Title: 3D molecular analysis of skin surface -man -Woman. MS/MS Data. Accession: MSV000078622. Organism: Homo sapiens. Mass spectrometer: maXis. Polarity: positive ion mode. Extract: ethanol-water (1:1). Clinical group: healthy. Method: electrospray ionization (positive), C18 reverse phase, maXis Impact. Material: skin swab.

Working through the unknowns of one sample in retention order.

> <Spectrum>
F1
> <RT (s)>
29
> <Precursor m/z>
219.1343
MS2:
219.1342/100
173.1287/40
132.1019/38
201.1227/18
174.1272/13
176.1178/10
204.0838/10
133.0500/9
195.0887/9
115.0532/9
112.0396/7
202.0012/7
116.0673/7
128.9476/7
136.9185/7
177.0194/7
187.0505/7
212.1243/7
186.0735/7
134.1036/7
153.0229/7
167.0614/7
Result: Precursor loses H2O to 201.1227, CH2O2 to 173.1287. Assigned ions: 201.1227 C9H17N2O3+, 173.1287 C8H17N2O2+, 132.1019 C6H14NO2+. Tentative composition C9H19N2O4+.

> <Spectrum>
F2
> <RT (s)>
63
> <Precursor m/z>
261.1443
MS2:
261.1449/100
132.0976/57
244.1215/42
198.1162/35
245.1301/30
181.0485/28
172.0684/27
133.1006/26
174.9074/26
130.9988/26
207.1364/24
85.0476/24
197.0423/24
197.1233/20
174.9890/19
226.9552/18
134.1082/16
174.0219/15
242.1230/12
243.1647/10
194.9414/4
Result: Tentative composition C11H21N2O5+. A better scan would help confirm this. Much of the strong signal is not assigned to this ion.

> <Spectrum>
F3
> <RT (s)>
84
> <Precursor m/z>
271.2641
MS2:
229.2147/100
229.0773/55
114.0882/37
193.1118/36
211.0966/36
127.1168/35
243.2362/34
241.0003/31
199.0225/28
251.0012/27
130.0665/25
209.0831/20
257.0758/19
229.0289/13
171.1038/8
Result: Tentative composition C17H35O2+. Much of the strong signal is not assigned to this ion.

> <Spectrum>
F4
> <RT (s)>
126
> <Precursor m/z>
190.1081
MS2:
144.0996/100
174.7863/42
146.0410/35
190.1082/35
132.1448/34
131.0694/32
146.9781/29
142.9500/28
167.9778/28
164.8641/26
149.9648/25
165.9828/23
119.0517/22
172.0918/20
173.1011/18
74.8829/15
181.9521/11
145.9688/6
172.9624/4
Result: The ion is C8H16NO4+. A better scan would help confirm this. Much of the strong signal is not assigned to this ion.

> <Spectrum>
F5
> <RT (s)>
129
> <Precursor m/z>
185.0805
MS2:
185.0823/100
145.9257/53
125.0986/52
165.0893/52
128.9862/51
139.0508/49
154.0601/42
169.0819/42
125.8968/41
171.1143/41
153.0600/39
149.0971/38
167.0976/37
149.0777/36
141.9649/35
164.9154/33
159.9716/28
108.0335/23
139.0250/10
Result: The ion is C9H13O4+. A better scan would help confirm this. Much of the strong signal is not assigned to this ion.

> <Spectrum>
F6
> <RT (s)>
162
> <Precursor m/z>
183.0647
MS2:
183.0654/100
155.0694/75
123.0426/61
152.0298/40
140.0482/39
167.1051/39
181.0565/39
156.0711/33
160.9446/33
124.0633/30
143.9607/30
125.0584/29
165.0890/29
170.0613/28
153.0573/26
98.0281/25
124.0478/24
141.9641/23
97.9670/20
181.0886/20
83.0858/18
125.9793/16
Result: Precursor loses CO to 155.0694, C2H4O2 to 123.0426. Tentative composition C9H11O4+. A better scan would help confirm this. Much of the strong signal is not assigned to this ion.

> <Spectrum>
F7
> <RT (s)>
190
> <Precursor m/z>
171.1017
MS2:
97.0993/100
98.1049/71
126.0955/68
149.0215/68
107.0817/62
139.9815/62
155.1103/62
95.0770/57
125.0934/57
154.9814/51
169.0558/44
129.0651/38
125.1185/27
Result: The ion is C9H15O3+. A better scan would help confirm this. Much of the strong signal is not assigned to this ion.

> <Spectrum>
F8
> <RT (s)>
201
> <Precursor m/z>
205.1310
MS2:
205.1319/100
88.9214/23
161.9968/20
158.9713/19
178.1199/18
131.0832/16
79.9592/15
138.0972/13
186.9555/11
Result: Precursor loses HCN to 178.1199. The ion is C10H18N2NaO+. Another ion of the same compound would help confirm this.

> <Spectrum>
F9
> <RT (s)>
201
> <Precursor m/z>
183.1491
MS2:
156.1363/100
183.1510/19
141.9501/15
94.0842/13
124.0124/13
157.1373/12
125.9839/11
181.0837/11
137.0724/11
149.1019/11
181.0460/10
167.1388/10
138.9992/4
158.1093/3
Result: The ion is C10H19N2O+. A better scan would help confirm this. Much of the strong signal is not assigned to this ion.

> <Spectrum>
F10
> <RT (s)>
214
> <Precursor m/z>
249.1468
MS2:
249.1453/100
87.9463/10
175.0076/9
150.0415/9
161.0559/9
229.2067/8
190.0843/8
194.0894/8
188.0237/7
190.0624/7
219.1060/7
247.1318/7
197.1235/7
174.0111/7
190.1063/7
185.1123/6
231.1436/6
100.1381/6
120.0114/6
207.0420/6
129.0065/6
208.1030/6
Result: Tentative composition C13H22NaO3+. Another ion of the same compound would help confirm this.

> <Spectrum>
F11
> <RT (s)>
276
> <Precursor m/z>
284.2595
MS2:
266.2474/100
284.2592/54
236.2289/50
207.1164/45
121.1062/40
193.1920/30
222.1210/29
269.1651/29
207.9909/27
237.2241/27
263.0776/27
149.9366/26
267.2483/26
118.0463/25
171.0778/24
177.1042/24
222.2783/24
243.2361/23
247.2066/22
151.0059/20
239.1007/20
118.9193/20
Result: Precursor loses H2O to 266.2474. Tentative composition C17H34NO2+. Much of the strong signal is not assigned to this ion.

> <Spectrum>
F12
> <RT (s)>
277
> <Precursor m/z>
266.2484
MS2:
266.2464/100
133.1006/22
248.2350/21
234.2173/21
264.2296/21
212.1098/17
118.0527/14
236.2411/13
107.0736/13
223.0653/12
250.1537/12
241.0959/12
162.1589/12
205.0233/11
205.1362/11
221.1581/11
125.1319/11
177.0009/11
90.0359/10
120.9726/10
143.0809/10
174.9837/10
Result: Fragments: 248.2350 C17H30N+, 133.1006 C10H13+. Tentative composition C17H32NO+.

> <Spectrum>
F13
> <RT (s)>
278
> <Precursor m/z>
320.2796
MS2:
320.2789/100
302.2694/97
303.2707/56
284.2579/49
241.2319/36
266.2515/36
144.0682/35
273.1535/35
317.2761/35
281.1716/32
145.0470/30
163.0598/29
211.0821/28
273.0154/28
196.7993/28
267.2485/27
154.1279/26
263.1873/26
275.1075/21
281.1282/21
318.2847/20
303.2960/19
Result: Precursor loses H2O to 302.2694, 2 H2O to 284.2579. Peaks explained: 302.2694 C17H36NO3+, 284.2579 C17H34NO2+. Tentative composition C17H38NO4+. Much of the strong signal is not assigned to this ion.

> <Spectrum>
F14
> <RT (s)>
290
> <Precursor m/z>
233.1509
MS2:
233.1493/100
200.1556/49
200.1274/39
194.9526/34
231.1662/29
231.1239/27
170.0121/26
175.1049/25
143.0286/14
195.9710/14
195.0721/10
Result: Tentative composition C13H22NaO2+. Another ion of the same compound would help confirm this. Much of the strong signal is not assigned to this ion.

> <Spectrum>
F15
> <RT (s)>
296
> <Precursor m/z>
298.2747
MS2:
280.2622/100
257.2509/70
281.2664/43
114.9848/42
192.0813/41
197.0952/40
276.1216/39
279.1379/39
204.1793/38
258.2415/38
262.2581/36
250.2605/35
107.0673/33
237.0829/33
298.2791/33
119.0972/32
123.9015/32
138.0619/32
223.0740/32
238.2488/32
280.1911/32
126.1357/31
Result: Precursor loses H2O to 280.2622. Fragment formulas: 280.2622 C18H34NO+, 258.2415 C15H32NO2+. Tentative composition C18H36NO2+. Much of the strong signal is not assigned to this ion.
